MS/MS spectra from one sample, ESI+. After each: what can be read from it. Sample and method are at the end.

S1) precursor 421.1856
95.049 21.9 <C6H7O+>
95.085 19.6 <C7H11+>
107.085 21.0 <C8H11+>
109.065 23.4 <C7H9O+>
119.086 22.6 <C9H11+>
121.101 19.8 <C9H13+>
135.081 17.7 <C9H11O+>
147.080 18.7 <C10H11O+>
157.101 22.3 <C12H13+>
161.096 17.6 <C11H13O+>
171.117 17.2 <C13H15+>
183.117 18.7 <C14H15+>
187.111 19.3 <C13H15O+>
199.113 18.2 <C14H15O+>
211.113 17.1
269.118 18.6 <C17H17O3+>
269.155 19.4 <C18H21O2+>
283.133 21.1 <C18H19O3+>
297.149 25.3 <C19H21O3+>
315.158 17.4 <C19H23O4+>
325.143 19.2 <C20H21O4+>
325.180 19.2 <C21H25O3+>
343.154 32.3 <C20H23O5+>
357.171 19.7 <C21H25O5+>
375.181 18.6 <C21H27O6+>
389.159 21.8 <C21H25O7+>
403.170 25.8
421.187 100.0 <C22H29O8+ (precursor)>
Annotation: C22H29O8+; most likely C22H28O8 as [M+H]+. No structure assigned. tR 7.2 min.

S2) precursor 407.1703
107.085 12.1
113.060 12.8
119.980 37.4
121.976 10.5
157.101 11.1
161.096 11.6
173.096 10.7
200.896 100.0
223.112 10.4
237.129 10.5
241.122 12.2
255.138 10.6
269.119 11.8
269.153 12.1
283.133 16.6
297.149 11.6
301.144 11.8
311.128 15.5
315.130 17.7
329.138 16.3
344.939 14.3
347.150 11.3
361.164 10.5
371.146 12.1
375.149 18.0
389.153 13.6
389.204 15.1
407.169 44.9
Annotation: C21H27O8+; most likely C21H26O8 as [M+H]+. No structure assigned. tR 6.5 min.

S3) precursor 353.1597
105.070 29.1 <C8H9+>
109.065 30.7 <C7H9O+>
119.086 31.6 <C9H11+>
159.080 30.1 <C11H11O+>
159.117 33.9 <C12H15+>
171.117 37.8 <C13H15+>
173.096 36.5 <C12H13O+>
187.112 41.1 <C13H15O+>
191.107 31.6 <C12H15O2+>
201.091 36.5 <C13H13O2+>
215.107 59.9 <C14H15O2+>
219.101 29.9 <C13H15O3+>
229.123 46.4 <C15H17O2+>
233.117 38.2 <C14H17O3+>
235.090 33.4
243.102 30.9 <C15H15O3+>
243.139 29.3 <C16H19O2+>
247.133 32.7 <C15H19O3+>
257.117 48.9 <C16H17O3+>
261.111 37.6 <C15H17O4+>
275.127 66.5
289.143 36.5 <C17H21O4+>
293.139 35.1 <C16H21O5+>
303.123 35.8 <C17H19O5+>
317.136 44.5
321.133 29.2 <C17H21O6+>
335.147 63.6
353.158 100.0 <C18H25O7+ (precursor)>
Annotation: C18H25O7+; most likely C18H24O7 as [M+H]+. No structure assigned. tR 6.7 min.

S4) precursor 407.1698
105.070 26.0 <C8H9+>
107.086 27.4 <C8H11+>
145.101 27.9 <C11H13+>
157.101 32.5 <C12H13+>
171.117 26.9 <C13H15+>
173.096 27.0 <C12H13O+>
183.117 27.1 <C14H15+>
199.111 25.2 <C14H15O+>
211.112 28.4 <C15H15O+>
225.128 26.3 <C16H17O+>
227.107 32.8 <C15H15O2+>
241.123 26.6 <C16H17O2+>
243.136 27.5
255.138 36.2 <C17H19O2+>
269.119 35.7
269.151 31.4
283.133 34.3 <C18H19O3+>
287.128 25.5 <C17H19O4+>
297.149 24.7 <C19H21O3+>
301.144 39.8 <C18H21O4+>
311.128 35.9 <C19H19O4+>
311.164 26.0 <C20H23O3+>
329.139 43.8 <C19H21O5+>
343.153 27.1 <C20H23O5+>
361.165 26.3 <C20H25O6+>
375.144 29.7 <C20H23O7+>
389.154 42.4
407.169 100.0 <C21H27O8+ (precursor)>
Annotation: C21H27O8+; most likely C21H26O8 as [M+H]+. No structure assigned. tR 6.6 min.

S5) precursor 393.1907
105.070 44.4 <C8H9+>
109.065 51.1 <C7H9O+>
133.101 44.5 <C10H13+>
145.101 50.8 <C11H13+>
157.101 46.7 <C12H13+>
171.117 45.5 <C13H15+>
173.095 42.8 <C12H13O+>
213.092 47.4 <C14H13O2+>
225.129 46.3
227.108 45.7
241.123 49.4 <C16H17O2+>
255.139 54.9 <C17H19O2+>
269.121 54.6
269.154 64.9 <C18H21O2+>
283.133 50.9 <C18H19O3+>
287.128 63.3 <C17H19O4+>
297.148 61.2 <C19H21O3+>
301.144 60.0 <C18H21O4+>
311.164 42.7 <C20H23O3+>
315.123 66.6 <C18H19O5+>
315.159 100.0 <C19H23O4+>
329.139 41.6 <C19H21O5+>
329.175 64.7 <C20H25O4+>
343.156 43.0
357.170 66.9 <C21H25O5+>
375.136 48.9
375.184 96.3
393.192 80.1 <C21H29O7+ (precursor)>
Annotation: C21H29O7+; most likely C21H28O7 as [M+H]+. No structure assigned. tR 6.7 min.
Structure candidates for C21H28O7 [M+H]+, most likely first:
  5% Picrasin G, COC1=C(C)C2(O)CC(=O)OC3CC4C(C)CC(O)C(=O)C4(C)C(C1=O)C32C
  4% Nothospondin, COC1=C(C)C2CC(=O)OC3CC4C(C)C(O)C(O)C(=O)C4(C)C(C1=O)C32C
  4% COC1=C(CO)C2CC(=O)OC3CC4C(C)CC(O)C(=O)C4(C)C(C1=O)C32C (in silico)
  87% not listed

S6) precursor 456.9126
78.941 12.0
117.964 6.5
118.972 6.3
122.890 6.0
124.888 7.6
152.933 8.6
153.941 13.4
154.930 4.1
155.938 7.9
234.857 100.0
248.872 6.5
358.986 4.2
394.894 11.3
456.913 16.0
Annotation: Likely inorganic or metal-containing ion. tR 6.7 min.

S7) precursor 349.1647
119.085 32.4 <C9H11+>
145.101 31.1 <C11H13+>
157.101 32.2 <C12H13+>
159.081 26.6 <C11H11O+>
171.117 35.3 <C13H15+>
173.096 28.5 <C12H13O+>
183.116 27.2 <C14H15+>
187.112 29.7 <C13H15O+>
197.133 26.0 <C15H17+>
199.112 26.8 <C14H15O+>
211.112 31.1 <C15H15O+>
215.107 32.6 <C14H15O2+>
225.128 32.5 <C16H17O+>
229.122 37.5 <C15H17O2+>
243.138 42.3 <C16H19O2+>
253.122 27.2 <C17H17O2+>
257.151 29.0
271.133 51.5 <C17H19O3+>
271.169 32.3 <C18H23O2+>
285.149 44.3 <C18H21O3+>
289.144 30.1 <C17H21O4+>
299.128 26.8 <C18H19O4+>
303.159 43.5 <C18H23O4+>
313.180 31.1
317.142 34.6
331.154 61.8 <C19H23O5+>
331.191 48.2
349.165 100.0 <C19H25O6+ (precursor)>
Annotation: C19H25O6+; most likely C19H24O6 as [M+H]+. No structure assigned. tR 6.9 min.

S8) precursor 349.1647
119.086 22.4 <C9H11+>
133.101 22.0 <C10H13+>
135.080 21.0 <C9H11O+>
157.101 31.4 <C12H13+>
159.117 21.0 <C12H15+>
171.117 22.8 <C13H15+>
183.117 26.7 <C14H15+>
187.112 21.3 <C13H15O+>
201.127 21.4 <C14H17O+>
211.112 31.7 <C15H15O+>
215.106 22.9 <C14H15O2+>
225.128 24.2 <C16H17O+>
229.121 27.9
243.138 41.9 <C16H19O2+>
257.128 77.4
257.155 25.5 <C17H21O2+>
271.134 37.7 <C17H19O3+>
271.169 24.6 <C18H23O2+>
285.123 100.0
285.150 27.1
285.186 25.2
289.144 26.9 <C17H21O4+>
303.159 45.8 <C18H23O4+>
313.180 25.2
317.147 41.3
331.154 46.4 <C19H23O5+>
331.191 38.4
349.164 84.8 <C19H25O6+ (precursor)>
Annotation: C19H25O6+; most likely C19H24O6 as [M+H]+. No structure assigned. tR 7.1 min.

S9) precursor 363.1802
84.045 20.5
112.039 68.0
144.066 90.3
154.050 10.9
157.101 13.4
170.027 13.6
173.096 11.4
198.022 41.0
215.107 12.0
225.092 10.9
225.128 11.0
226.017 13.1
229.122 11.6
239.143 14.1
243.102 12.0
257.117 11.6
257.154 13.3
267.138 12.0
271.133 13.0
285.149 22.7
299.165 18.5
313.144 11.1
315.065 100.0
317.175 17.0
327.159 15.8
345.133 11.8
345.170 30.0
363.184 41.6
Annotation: C20H27O6+; most likely C20H26O6 as [M+H]+. No structure assigned. tR 6.5 min.

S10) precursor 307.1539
107.086 22.6 <C8H11+>
109.065 28.5 <C7H9O+>
123.080 26.3 <C8H11O+>
133.101 23.8 <C10H13+>
145.101 30.1 <C11H13+>
151.075 100.0 <C9H11O2+>
159.080 24.3 <C11H11O+>
159.117 33.4 <C12H15+>
161.096 22.8 <C11H13O+>
173.096 28.7 <C12H13O+>
187.112 38.1 <C13H15O+>
189.128 43.1 <C13H17O+>
201.091 24.3 <C13H13O2+>
201.127 38.7 <C14H17O+>
205.122 23.4 <C13H17O2+>
207.138 42.4 <C13H19O2+>
215.106 24.6 <C14H15O2+>
229.086 23.6 <C14H13O3+>
229.122 46.6 <C15H17O2+>
231.138 25.3 <C15H19O2+>
243.138 22.3 <C16H19O2+>
247.133 36.7 <C15H19O3+>
261.149 32.3 <C16H21O3+>
271.170 24.8
275.130 23.5
289.144 38.7 <C17H21O4+>
289.180 44.1
307.154 75.5 <C17H23O5+ (precursor)>
Annotation: C17H23O5+; most likely C17H22O5 as [M+H]+. No structure assigned. tR 7.1 min.
Structure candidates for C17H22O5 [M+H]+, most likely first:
  9% Tenulin, CC1CC2OC(=O)C3(C)C2C(OC3(C)O)C2(C)C(=O)C=CC12
  4% Arnicolide A, CC(=O)OC1C2C(CC(C)C3C=CC(=O)C31C)OC(=O)C2C
  87% not listed

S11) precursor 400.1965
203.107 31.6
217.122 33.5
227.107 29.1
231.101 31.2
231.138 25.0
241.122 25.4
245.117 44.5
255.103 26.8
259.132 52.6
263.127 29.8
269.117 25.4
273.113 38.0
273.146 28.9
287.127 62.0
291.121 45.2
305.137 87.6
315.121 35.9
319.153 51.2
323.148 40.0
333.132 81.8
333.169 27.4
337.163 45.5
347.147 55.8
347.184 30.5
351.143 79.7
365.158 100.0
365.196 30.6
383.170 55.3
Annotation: C19H30NO8+; most likely C19H26O8 as [M+NH4]+. No structure assigned. tR 6.6 min.

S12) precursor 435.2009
81.070 64.4 <C6H9+>
93.070 75.9 <C7H9+>
107.086 80.1 <C8H11+>
109.065 77.3 <C7H9O+>
119.085 69.6 <C9H11+>
121.064 84.5 <C8H9O+>
121.101 70.7 <C9H13+>
135.081 71.7 <C9H11O+>
145.102 62.6 <C11H13+>
147.081 66.6 <C10H11O+>
157.101 64.1 <C12H13+>
161.096 61.7 <C11H13O+>
173.096 62.1 <C12H13O+>
187.112 71.1 <C13H15O+>
201.091 66.3 <C13H13O2+>
209.133 65.1 <C16H17+>
251.143 79.0 <C18H19O+>
255.139 65.3 <C17H19O2+>
283.134 66.8
297.149 81.0 <C19H21O3+>
311.163 71.4 <C20H23O3+>
325.143 75.5 <C20H21O4+>
339.159 85.5 <C21H23O4+>
357.170 78.1 <C21H25O5+>
371.188 93.5
385.165 65.4 <C22H25O6+>
389.195 61.3 <C22H29O6+>
417.191 100.0 <C23H29O7+>
Annotation: C23H31O8+; most likely C23H30O8 as [M+H]+. No structure assigned. tR 6.8 min.

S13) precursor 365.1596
109.065 27.0 <C7H9O+>
119.086 29.3 <C9H11+>
157.101 40.5 <C12H13+>
171.117 33.8 <C13H15+>
185.097 29.6 <C13H13O+>
199.112 31.0 <C14H15O+>
213.092 27.7 <C14H13O2+>
213.127 33.1 <C15H17O+>
217.122 31.0 <C14H17O2+>
227.108 37.0 <C15H15O2+>
241.123 36.4 <C16H17O2+>
245.118 31.4 <C15H17O3+>
259.133 38.4 <C16H19O3+>
269.118 36.8 <C17H17O3+>
273.114 28.1
273.148 29.1 <C17H21O3+>
287.128 40.6 <C17H19O4+>
287.164 31.9 <C18H23O3+>
301.144 31.3 <C18H21O4+>
301.180 31.6
305.139 31.4 <C17H21O5+>
315.123 30.0 <C18H19O5+>
319.154 32.8 <C18H23O5+>
329.175 34.3
333.135 29.8
347.149 40.7 <C19H23O6+>
347.186 53.9
365.159 100.0 <C19H25O7+ (precursor)>
Annotation: C19H25O7+; most likely C19H24O7 as [M+H]+. No structure assigned. tR 6.7 min.

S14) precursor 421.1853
95.049 26.2 <C6H7O+>
107.085 26.3 <C8H11+>
109.064 28.0 <C7H9O+>
119.086 23.3 <C9H11+>
135.080 29.2 <C9H11O+>
147.081 23.2 <C10H11O+>
157.100 27.3 <C12H13+>
161.096 23.9 <C11H13O+>
163.075 25.3 <C10H11O2+>
171.117 25.7 <C13H15+>
173.096 24.0 <C12H13O+>
195.117 24.3 <C15H15+>
223.112 26.7 <C16H15O+>
255.138 23.6 <C17H19O2+>
269.119 28.2
283.134 26.9 <C18H19O3+>
297.149 36.6 <C19H21O3+>
301.144 24.4 <C18H21O4+>
311.128 27.5 <C19H19O4+>
315.159 25.7 <C19H23O4+>
325.144 27.6 <C20H21O4+>
343.155 36.3 <C20H23O5+>
357.171 25.2
385.162 27.0
385.203 22.9
389.161 32.1
403.171 45.0
421.188 100.0 <C22H29O8+ (precursor)>
Annotation: C22H29O8+; most likely C22H28O8 as [M+H]+. No structure assigned. tR 7.0 min.

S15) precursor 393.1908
107.085 42.1 <C8H11+>
119.086 42.6 <C9H11+>
145.101 50.2 <C11H13+>
171.117 46.8 <C13H15+>
173.096 39.8 <C12H13O+>
185.096 42.4 <C13H13O+>
195.117 40.3 <C15H15+>
199.112 43.9 <C14H15O+>
227.107 55.0 <C15H15O2+>
227.142 43.2
241.123 48.1 <C16H17O2+>
255.138 52.6 <C17H19O2+>
269.117 41.3
269.154 68.5 <C18H21O2+>
283.133 48.2 <C18H19O3+>
287.129 42.7 <C17H19O4+>
287.161 39.9
297.149 64.1 <C19H21O3+>
301.144 51.6 <C18H21O4+>
311.164 44.2 <C20H23O3+>
315.123 48.6 <C18H19O5+>
315.159 79.4 <C19H23O4+>
329.175 61.3 <C20H25O4+>
343.154 47.4 <C20H23O5+>
347.186 45.0 <C20H27O5+>
357.169 58.2 <C21H25O5+>
375.183 76.0
393.193 100.0 <C21H29O7+ (precursor)>
Annotation: C21H29O7+; most likely C21H28O7 as [M+H]+. No structure assigned. tR 6.8 min.

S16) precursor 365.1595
109.065 23.2 <C7H9O+>
119.085 27.8 <C9H11+>
145.101 24.5 <C11H13+>
159.117 25.8 <C12H15+>
171.117 28.7 <C13H15+>
185.096 24.1 <C13H13O+>
187.112 24.7 <C13H15O+>
199.112 31.6 <C14H15O+>
203.106 23.8 <C13H15O2+>
213.092 24.1 <C14H13O2+>
213.127 24.2 <C15H17O+>
227.107 33.8 <C15H15O2+>
241.122 29.7 <C16H17O2+>
245.117 27.4 <C15H17O3+>
255.138 25.2 <C17H19O2+>
259.133 35.4 <C16H19O3+>
269.119 29.5
269.153 32.4
287.129 28.9 <C17H19O4+>
287.165 36.2 <C18H23O3+>
301.181 26.4
305.139 27.9 <C17H21O5+>
315.159 24.2
319.154 25.2 <C18H23O5+>
329.175 35.6
347.149 29.6 <C19H23O6+>
347.186 42.2
365.158 100.0 <C19H25O7+ (precursor)>
Annotation: C19H25O7+; most likely C19H24O7 as [M+H]+. No structure assigned. tR 7.2 min.

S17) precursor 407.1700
107.086 15.2 <C8H11+>
109.065 20.0 <C7H9O+>
119.086 20.3 <C9H11+>
223.113 17.7 <C16H15O+>
227.107 17.6 <C15H15O2+>
229.122 16.2 <C15H17O2+>
241.123 21.2 <C16H17O2+>
255.102 16.9 <C16H15O3+>
269.118 18.2 <C17H17O3+>
283.133 21.1 <C18H19O3+>
283.169 15.8 <C19H23O2+>
297.113 16.5 <C18H17O4+>
297.149 17.3 <C19H21O3+>
301.144 16.6 <C18H21O4+>
311.128 21.9 <C19H19O4+>
311.164 18.9 <C20H23O3+>
315.127 19.9
315.160 18.6 <C19H23O4+>
329.139 24.9 <C19H21O5+>
329.176 15.5 <C20H25O4+>
347.149 21.4 <C19H23O6+>
357.132 19.7 <C20H21O6+>
371.189 16.1
375.143 15.6
389.152 25.8
389.206 25.9
389.280 100.0
407.169 80.5 <C21H27O8+ (precursor)>
Annotation: C21H27O8+; most likely C21H26O8 as [M+H]+. No structure assigned. tR 6.8 min.
Structure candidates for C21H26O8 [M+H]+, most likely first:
  37% Ailantinol A, COC(=O)C(C)C1CC(=O)OC2CC3C(C)=CC(=O)C(O)C3(C)C3C(=O)OCC213
  4% COC(=O)CC1C(C)C(=O)OC2CC3C(C)=CC(=O)C(O)C3(C)C3C(=O)OCC213
  59% not listed

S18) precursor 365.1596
107.086 34.6 <C8H11+>
157.101 42.2 <C12H13+>
171.117 37.0 <C13H15+>
173.096 31.0 <C12H13O+>
199.112 39.7 <C14H15O+>
213.092 33.8 <C14H13O2+>
213.128 41.6 <C15H17O+>
217.123 32.1 <C14H17O2+>
227.108 45.0 <C15H15O2+>
241.122 40.5 <C16H17O2+>
245.118 34.2 <C15H17O3+>
255.138 30.8 <C17H19O2+>
259.133 34.2 <C16H19O3+>
269.154 36.5 <C18H21O2+>
273.116 30.4
273.149 38.1 <C17H21O3+>
287.129 54.2 <C17H19O4+>
287.164 53.5 <C18H23O3+>
301.144 36.7 <C18H21O4+>
301.180 40.7
305.139 41.0 <C17H21O5+>
315.123 36.6 <C18H19O5+>
319.155 47.1 <C18H23O5+>
329.175 43.4
333.135 32.2
347.150 46.4 <C19H23O6+>
347.186 56.2
365.158 100.0 <C19H25O7+ (precursor)>
Annotation: Ion formula C19H25O7+; adduct and structure open. tR 6.9 min.

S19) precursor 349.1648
81.070 23.4 <C6H9+>
105.070 26.5 <C8H9+>
107.086 27.6 <C8H11+>
119.085 24.7 <C9H11+>
123.080 25.7 <C8H11O+>
143.086 23.3 <C11H11+>
145.101 30.0 <C11H13+>
157.101 24.5 <C12H13+>
159.117 35.6 <C12H15+>
171.117 26.8 <C13H15+>
185.133 28.7 <C14H17+>
197.133 26.0 <C15H17+>
211.112 27.1 <C15H15O+>
225.128 25.4 <C16H17O+>
229.123 33.5 <C15H17O2+>
243.138 38.0 <C16H19O2+>
257.154 26.5 <C17H21O2+>
271.133 35.8 <C17H19O3+>
271.166 27.7
285.149 38.5 <C18H21O3+>
285.185 25.8
289.144 35.9 <C17H21O4+>
303.159 34.7 <C18H23O4+>
313.143 22.6 <C19H21O4+>
317.140 26.4
331.154 39.2 <C19H23O5+>
331.191 38.9
349.164 100.0 <C19H25O6+ (precursor)>
Annotation: C19H25O6+; most likely C19H24O6 as [M+H]+. No structure assigned. tR 7.3 min.

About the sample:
Source given for the study: environmental samples
Mass spectrometer: Q Exactive
Study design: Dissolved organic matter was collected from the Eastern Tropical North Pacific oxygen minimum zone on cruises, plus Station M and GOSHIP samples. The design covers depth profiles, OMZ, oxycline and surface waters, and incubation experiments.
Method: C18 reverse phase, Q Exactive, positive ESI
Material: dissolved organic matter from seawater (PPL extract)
Extract: solid phase extraction (PPL), methanol
Dataset: Lab ETNP 2017 and 2018
